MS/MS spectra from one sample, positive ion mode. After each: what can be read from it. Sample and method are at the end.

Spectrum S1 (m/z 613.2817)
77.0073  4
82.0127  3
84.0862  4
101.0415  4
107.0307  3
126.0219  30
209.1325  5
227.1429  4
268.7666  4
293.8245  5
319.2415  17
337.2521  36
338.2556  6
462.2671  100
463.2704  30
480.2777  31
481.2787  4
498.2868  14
Composition C26H49N2O10S2+; not identified further. Retention 1.3 min.

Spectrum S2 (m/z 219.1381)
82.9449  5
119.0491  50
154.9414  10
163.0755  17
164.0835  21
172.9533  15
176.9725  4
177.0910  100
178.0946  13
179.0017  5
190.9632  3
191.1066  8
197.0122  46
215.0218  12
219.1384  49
Best ion formula, uncertain: C14H19O2+. Retention 1.3 min.
Possible structures for C14H18O2 [M+H]+ (probability): 2,2,7,7-tetramethyl-3,6-dihydrofuro[3,2-g][1]benzofuran, CC1(C)Cc2ccc3c(c2O1)OC(C)(C)C3: 21%; 2,2-dimethyl-7-(2-methylprop-2-enoxy)-3H-1-benzofuran, C=C(C)COc1cccc2c1OC(C)(C)C2: 7%; something else: 72%
Peaks: 119.0491 C8H7O+; 163.0755 C10H11O2+ (C4H8 lost); 164.0835 C10H12O2+•; 177.0910 C11H13O2+ (C3H6 lost); 191.1066 C12H15O2+ (C2H4 lost); 219.1384 precursor

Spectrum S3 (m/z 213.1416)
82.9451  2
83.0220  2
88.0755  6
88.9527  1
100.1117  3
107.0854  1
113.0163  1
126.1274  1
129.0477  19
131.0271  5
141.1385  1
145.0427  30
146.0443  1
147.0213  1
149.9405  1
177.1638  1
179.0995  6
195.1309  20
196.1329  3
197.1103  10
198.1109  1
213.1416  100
Precursor loses H2O to 195.1309. Retention 1.4 min.

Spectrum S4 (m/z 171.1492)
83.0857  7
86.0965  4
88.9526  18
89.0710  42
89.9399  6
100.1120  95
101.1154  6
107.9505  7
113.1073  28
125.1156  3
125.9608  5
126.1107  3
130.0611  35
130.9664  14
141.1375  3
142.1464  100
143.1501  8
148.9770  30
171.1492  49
Ion C9H19N2O+, likely [M+H]+ of C9H18N2O; structure open. Retention 1.4 min.
Possible structures for C9H18N2O [M+H]+ (probability): 2-amino-N-cyclohexylpropanamide, CC(N)C(=O)NC1CCCCC1: 12%; 1-Cyclohexyl-3-ethylurea, CCNC(=O)NC1CCCCC1: 12%; something else: 76%
Peaks: 83.0857 C6H11+ (C3H8N2O lost); 86.0965 C5H12N+ (C4H7NO lost); 89.0710 C3H9N2O+ (C6H10 lost); 100.1120 C6H14N+ (C3H5NO lost); 113.1073 C6H13N2+ (C3H6O lost); 171.1492 precursor

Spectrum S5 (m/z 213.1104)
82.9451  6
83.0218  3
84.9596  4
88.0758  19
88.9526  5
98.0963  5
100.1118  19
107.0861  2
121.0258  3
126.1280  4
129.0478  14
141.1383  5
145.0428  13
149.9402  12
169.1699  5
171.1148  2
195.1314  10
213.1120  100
Not annotated. Retention 1.5 min.

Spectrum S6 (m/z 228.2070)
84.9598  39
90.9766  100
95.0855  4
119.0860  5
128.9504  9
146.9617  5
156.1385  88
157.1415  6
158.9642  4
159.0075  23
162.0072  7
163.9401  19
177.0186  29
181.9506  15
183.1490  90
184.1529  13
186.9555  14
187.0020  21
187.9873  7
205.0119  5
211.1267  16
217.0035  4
Best ion formula, uncertain: C12H26N3O+. The call may need more than this one scan. Retention 1.5 min.

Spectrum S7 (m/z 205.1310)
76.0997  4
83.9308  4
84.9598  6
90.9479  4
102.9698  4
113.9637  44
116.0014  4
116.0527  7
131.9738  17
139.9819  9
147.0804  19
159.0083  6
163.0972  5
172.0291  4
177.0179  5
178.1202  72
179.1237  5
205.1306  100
Composition C10H18N2NaO+; not identified further. Another ion of the same compound would help confirm this. Retention 1.5 min.

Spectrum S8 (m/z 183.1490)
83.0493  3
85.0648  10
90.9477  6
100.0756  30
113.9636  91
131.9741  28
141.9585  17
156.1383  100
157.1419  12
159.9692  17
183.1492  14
Best ion formula, uncertain: C10H19N2O+. The call may need more than this one scan. Some main peaks are unassigned, so the spectrum may be mixed. Retention 1.5 min.

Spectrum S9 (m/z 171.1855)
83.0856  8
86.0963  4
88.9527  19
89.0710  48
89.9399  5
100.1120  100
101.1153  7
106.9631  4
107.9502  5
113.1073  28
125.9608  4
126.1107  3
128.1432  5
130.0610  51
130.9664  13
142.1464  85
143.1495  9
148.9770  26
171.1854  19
Ion C10H23N2+, likely [M+H]+ of C10H22N2; structure open. Retention 1.5 min.
Possible structures for C10H22N2 [M+H]+ (probability): N,N,N',N'-tetraethylethene-1,2-diamine, CCN(C=CN(CC)CC)CC: 17%; something else: 83%
Peaks: 83.0856 C6H11+ (C4H12N2 lost); 100.1120 C6H14N+ (C4H9N lost); 113.1073 C6H13N2+ (C4H10 lost); 128.1432 C8H18N+ (C2H5N lost); 171.1854 precursor

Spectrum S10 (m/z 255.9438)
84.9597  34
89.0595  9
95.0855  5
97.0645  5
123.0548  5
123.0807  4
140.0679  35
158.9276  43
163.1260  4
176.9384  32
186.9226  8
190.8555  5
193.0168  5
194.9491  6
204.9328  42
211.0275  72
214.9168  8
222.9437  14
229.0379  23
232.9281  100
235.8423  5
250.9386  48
Likely inorganic or metal-containing ion. Retention 1.5 min.

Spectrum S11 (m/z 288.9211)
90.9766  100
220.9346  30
Likely inorganic or metal-containing ion. Retention 1.5 min.

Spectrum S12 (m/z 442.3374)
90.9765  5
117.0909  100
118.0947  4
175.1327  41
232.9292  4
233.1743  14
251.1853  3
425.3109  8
[M+NH4]+ of C21H44O8, probably PPG (7), CC(O)COC(C)COC(C)COC(C)COC(C)COC(C)COC(C)CO. Class: Organooxygen compounds. Retention 1.6 min.
Possible structures for C21H44O8 [M+NH4]+ (probability): PPG (7), CC(O)COC(C)COC(C)COC(C)COC(C)COC(C)COC(C)CO: 74%; CC(O)COCC(C)OCC(C)OCC(C)OCC(C)OCC(C)OCC(C)O: 4%; something else: 22%
Peaks: 117.0909 C6H13O2+; 175.1327 C9H19O3+; 233.1743 C12H25O4+; 425.3109 C21H45O8+ (NH3 lost)

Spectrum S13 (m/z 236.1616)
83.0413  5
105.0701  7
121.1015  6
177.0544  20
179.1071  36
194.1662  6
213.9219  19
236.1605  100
Unassigned. Retention 1.6 min.

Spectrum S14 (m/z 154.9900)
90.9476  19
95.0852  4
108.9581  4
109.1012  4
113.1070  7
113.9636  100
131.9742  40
Reads as iron adduct ion (FeC4H7N2O+). Retention 1.6 min.

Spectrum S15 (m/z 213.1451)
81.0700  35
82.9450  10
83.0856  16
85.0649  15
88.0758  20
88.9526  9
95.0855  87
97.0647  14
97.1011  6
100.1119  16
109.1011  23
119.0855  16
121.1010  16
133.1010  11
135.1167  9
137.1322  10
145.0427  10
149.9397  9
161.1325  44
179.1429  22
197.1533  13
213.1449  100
Not annotated. Retention 1.6 min.

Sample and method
Mass spectrometer: Q Exactive
Run details: run type: blank
Dataset: ONR MouseStudy
